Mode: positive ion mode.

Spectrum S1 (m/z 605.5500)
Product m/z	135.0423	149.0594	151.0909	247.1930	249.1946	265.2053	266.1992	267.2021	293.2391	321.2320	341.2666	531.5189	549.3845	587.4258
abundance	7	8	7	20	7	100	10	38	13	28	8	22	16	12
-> Tentative composition C39H73O4+. This scan alone may not settle the call. tR 1688 s.

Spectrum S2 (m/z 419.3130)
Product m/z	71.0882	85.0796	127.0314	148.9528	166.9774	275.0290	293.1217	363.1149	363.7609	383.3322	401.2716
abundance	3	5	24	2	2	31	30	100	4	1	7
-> Tentative composition C26H43O4+. This scan alone may not settle the call. Much of the strong signal is not assigned to this ion. tR 1696 s.

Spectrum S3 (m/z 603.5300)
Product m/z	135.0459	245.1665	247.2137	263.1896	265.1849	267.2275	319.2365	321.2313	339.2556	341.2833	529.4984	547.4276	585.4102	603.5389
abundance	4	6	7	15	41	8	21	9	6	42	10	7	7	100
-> Composition C39H71O4+; not identified further. This scan alone may not settle the call. Much of the strong signal is not assigned to this ion. tR 1699 s.

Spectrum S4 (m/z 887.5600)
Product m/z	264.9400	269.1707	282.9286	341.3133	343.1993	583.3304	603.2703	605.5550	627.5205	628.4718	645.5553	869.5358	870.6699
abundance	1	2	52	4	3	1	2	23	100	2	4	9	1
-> C45H85NaO13P+; most likely C45H85O13P as [M+Na]+. No structure assigned. This scan alone may not settle the call. tR 1700 s.

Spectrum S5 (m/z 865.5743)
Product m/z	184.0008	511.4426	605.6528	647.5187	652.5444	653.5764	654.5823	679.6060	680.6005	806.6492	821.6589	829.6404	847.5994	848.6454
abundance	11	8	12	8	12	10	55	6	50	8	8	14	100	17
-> Composition C45H86O13P+; not identified further. This ion alone may not settle the call. tR 1701 s.

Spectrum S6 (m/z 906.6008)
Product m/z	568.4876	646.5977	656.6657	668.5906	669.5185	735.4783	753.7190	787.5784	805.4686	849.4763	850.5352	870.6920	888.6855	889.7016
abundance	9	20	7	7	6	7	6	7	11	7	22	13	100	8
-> Tentative composition C47H89NO13P+. This ion alone may not settle the call. Much of the strong signal is not assigned to this ion. tR 1704 s.

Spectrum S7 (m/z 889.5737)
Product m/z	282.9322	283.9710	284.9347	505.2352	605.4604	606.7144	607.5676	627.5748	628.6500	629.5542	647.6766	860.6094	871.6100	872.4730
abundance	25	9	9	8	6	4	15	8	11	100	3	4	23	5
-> Probably PI 38:3, C47H85O13P, as [M+H]+. tR 1706 s.
Fragment ions: 607.5676 = C39H75O4+ | 505.2352 = C20H42O12P+

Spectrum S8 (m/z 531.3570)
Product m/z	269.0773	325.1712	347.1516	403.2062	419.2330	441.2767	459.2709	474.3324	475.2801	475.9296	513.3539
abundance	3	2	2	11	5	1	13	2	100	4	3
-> Tentative composition C32H52O4P+. This scan alone may not settle the call. Much of the strong signal is not assigned to this ion. tR 1708 s.

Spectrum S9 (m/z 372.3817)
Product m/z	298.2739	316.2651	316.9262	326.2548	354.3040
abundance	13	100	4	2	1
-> Composition C23H50NO2+; not identified further. This scan alone may not settle the call. Much of the strong signal is not assigned to this ion. tR 1710 s.

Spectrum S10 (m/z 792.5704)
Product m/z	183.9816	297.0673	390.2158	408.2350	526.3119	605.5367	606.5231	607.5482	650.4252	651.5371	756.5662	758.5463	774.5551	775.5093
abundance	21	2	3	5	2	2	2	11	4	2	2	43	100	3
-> A weak lead: PS 36:0, C42H82NO10P, [M+H]+. This scan alone may not settle the call. tR 1719 s.
Fragment ions: 774.5551 = C42H81NO9P+

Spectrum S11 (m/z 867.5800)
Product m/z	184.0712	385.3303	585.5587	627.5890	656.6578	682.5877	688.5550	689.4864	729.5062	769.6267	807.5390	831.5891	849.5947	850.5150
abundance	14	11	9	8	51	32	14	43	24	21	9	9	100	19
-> Tentative composition C47H84N2O10P+. This ion alone may not settle the call. tR 1725 s.
Fragment ions: 184.0712 = C5H15NO4P+

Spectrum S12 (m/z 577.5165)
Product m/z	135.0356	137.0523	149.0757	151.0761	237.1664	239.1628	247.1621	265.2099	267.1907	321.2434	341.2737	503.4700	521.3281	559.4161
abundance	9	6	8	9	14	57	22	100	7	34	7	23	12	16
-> Composition C37H69O4+; not identified further. This scan alone may not settle the call. tR 1730 s.

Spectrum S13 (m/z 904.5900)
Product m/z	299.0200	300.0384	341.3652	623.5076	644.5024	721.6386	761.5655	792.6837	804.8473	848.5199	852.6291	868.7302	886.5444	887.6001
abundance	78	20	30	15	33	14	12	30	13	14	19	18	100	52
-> Tentative composition C47H87NO13P+. This scan alone may not settle the call. tR 1735 s.
Fragment ions: 848.5199 = C43H79NO13P+ | 721.6386 = C45H85O6+

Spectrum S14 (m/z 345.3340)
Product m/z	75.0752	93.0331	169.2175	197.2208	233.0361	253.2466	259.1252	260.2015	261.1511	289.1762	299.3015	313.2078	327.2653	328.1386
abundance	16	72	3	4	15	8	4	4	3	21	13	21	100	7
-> Tentative composition C21H45O3+. This scan alone may not settle the call. Much of the strong signal is not assigned to this ion. tR 1737 s.

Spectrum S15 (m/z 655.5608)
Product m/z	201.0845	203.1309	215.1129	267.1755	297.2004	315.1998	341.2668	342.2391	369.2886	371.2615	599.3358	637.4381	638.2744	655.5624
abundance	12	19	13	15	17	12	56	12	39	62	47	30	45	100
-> Composition C43H75O4+; not identified further. This scan alone may not settle the call. tR 1741 s.

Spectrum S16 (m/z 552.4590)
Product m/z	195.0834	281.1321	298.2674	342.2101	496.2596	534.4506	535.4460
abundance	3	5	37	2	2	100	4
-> Tentative composition C33H62NO5+. tR 1744 s.
Fragment ions: 534.4506 = C33H60NO4+

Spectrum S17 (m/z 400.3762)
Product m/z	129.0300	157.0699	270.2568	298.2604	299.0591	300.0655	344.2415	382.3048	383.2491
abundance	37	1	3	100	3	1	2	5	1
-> Tentative composition C24H50NO3+. This scan alone may not settle the call. Much of the strong signal is not assigned to this ion. tR 1747 s.

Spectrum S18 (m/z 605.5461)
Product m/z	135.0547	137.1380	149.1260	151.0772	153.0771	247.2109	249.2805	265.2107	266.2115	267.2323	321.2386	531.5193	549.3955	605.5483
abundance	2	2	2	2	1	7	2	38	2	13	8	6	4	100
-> Composition C39H73O4+; not identified further. This scan alone may not settle the call. tR 1749 s.

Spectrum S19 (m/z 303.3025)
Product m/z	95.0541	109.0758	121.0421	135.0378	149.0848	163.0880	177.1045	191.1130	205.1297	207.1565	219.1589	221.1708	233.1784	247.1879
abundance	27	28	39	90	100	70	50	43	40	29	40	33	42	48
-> Tentative composition C22H39+. This scan alone may not settle the call. Much of the strong signal is not assigned to this ion. tR 1749 s.

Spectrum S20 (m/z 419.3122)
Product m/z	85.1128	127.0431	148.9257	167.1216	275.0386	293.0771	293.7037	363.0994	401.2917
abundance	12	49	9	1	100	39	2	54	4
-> Tentative composition C26H43O4+. This scan alone may not settle the call. Much of the strong signal is not assigned to this ion. tR 1754 s.

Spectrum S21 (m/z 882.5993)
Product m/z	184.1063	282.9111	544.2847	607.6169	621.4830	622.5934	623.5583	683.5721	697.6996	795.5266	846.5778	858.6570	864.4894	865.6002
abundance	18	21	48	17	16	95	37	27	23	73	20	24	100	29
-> Neutral losses: 2 H2O to 846.5778. No formula scored well. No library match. tR 1757 s.

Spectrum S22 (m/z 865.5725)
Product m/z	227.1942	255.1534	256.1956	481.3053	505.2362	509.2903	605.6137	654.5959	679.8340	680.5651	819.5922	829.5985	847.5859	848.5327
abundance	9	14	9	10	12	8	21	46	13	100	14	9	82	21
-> Probably PI 36:1, C45H85O13P, as [M+H]+. This ion alone may not settle the call. tR 1767 s.
Fragment ions: 505.2362 = C20H42O12P+

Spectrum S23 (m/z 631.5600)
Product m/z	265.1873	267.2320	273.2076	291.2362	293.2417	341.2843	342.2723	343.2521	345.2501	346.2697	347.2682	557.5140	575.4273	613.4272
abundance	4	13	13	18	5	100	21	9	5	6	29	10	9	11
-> Tentative composition C41H75O4+. tR 1776 s.
Fragment ions: 347.2682 = C26H35+ | 341.2843 = C24H37O+ | 273.2076 = C15H29O4+ | 267.2320 = C17H31O2+

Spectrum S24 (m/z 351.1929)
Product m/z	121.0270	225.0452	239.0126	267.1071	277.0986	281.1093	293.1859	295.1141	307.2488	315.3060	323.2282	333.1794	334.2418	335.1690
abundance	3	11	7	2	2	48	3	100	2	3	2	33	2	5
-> Tentative composition C23H27O3+. This scan alone may not settle the call. Much of the strong signal is not assigned to this ion. tR 1780 s.

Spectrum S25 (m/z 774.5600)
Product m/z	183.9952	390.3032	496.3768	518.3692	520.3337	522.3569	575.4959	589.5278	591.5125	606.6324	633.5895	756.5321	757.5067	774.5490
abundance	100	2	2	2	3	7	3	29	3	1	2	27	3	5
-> A weak lead: PS O-36:2, C42H80NO9P, [M+H]+. This scan alone may not settle the call. tR 1783 s.
Fragment ions: 589.5278 = C35H74O4P+

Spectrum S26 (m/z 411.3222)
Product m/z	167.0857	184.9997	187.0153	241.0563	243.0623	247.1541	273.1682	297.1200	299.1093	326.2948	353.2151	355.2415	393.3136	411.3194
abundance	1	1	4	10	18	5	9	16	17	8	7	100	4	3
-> Tentative composition C28H43O2+. This scan alone may not settle the call. Much of the strong signal is not assigned to this ion. tR 1789 s.

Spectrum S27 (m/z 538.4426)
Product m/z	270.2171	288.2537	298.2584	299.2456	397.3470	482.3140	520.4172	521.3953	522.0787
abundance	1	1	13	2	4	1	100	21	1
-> Tentative composition C32H60NO5+. This scan alone may not settle the call. tR 1790 s.

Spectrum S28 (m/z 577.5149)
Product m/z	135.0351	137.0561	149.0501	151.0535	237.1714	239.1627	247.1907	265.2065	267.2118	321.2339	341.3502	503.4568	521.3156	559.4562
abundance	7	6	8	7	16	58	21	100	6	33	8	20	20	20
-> Composition C37H69O4+; not identified further. This scan alone may not settle the call. tR 1795 s.

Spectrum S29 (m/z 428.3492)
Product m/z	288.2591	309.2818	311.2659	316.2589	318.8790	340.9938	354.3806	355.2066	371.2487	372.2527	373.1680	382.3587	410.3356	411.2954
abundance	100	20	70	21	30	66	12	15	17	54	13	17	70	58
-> Tentative composition C28H46NO2+. This scan alone may not settle the call. Much of the strong signal is not assigned to this ion. tR 1796 s.

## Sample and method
Sample origin: Homo sapiens
Acquired on: LTQ Orbitrap Velos
Preparation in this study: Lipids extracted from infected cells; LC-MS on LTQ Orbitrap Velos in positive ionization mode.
Study design: Lipidomics of human 2B4 cells mock-infected or infected with icSARS-CoV or the icSARS-CoV delta ORF6 mutant at MOI 5. Cells were harvested over a time course from 0 to 72 h post-infection, with replicates per group.
Sample metadata: strain: 2B4; time: 12 h post-infection; method: lipidomics, positive ionization, LTQ Orbitrap Velos; treatment: mock infection; dose: MOI 5; material: cells
Title: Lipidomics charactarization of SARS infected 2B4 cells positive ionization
